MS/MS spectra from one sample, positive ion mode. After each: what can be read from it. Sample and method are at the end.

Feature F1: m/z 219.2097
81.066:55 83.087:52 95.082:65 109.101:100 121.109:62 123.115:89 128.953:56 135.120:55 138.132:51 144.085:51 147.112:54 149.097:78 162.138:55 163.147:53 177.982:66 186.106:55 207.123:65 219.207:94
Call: Neutral losses: C4H8 to 163.147. Low-mass fragments fit 109.101 C8H13+. No confident formula. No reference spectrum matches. It comes off at 6.7 min.

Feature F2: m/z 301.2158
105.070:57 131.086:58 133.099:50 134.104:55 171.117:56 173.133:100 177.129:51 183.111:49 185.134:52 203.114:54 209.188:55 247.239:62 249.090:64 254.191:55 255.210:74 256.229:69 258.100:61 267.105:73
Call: Neutral losses: CH2O2 to 255.210. Low-mass fragments fit 171.117 C13H15+, 131.086 C10H11+, 105.070 C8H9+. No confident formula. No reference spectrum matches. It comes off at 6.7 min.

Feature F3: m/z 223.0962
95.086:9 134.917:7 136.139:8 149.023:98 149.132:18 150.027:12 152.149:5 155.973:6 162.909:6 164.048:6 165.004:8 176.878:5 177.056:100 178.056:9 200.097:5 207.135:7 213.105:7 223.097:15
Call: Formula candidates: C12H15O4+ 0.60. The first would be C12H14O4 as [M+H]+. Assuming C12H15O4+: fragment formulas: 177.056 C10H9O3+, 149.023 C8H5O3+, 95.086 C7H11+. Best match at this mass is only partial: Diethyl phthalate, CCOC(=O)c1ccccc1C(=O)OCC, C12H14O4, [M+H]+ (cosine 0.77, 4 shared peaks). It comes off at 6.7 min.

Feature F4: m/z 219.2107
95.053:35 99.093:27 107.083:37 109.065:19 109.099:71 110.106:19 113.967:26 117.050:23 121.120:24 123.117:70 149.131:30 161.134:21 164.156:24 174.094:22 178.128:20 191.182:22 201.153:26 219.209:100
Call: Ion formula probably C16H27+. Much of the strong signal is not assigned to this ion. It comes off at 6.7 min.

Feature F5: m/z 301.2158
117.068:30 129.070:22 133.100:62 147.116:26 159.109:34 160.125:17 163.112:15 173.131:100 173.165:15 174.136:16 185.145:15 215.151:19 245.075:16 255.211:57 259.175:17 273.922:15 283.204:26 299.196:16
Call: Composition C20H29O2+; not identified further. It comes off at 6.8 min.

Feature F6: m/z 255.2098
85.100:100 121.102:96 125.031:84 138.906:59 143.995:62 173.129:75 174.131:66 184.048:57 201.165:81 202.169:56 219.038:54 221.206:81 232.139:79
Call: Composition C19H27+; not identified further. Possibly formed in the source. Much of the strong signal is not assigned to this ion. It comes off at 6.8 min.

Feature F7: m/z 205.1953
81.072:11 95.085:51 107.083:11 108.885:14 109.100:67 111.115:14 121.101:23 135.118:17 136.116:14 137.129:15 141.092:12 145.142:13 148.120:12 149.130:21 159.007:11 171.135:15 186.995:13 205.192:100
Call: Low-mass fragments fit 135.118 C10H15+, 121.101 C9H13+, 95.085 C7H11+. Formula candidates: C15H25+ 0.26. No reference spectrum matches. It comes off at 6.8 min.

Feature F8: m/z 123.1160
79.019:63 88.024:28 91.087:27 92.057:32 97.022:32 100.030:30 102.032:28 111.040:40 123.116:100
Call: Ion formula probably C9H15+. Possibly formed in the source. Much of the strong signal is not assigned to this ion. It comes off at 6.8 min.

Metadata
Organism listed for the study: Homo sapiens
MS platform: maXis
Study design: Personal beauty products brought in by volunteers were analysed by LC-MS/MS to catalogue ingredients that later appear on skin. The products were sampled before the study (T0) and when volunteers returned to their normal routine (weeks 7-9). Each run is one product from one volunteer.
Method: UPLC-Q-TOF maXis positive mode
Material: personal beauty product
Dataset: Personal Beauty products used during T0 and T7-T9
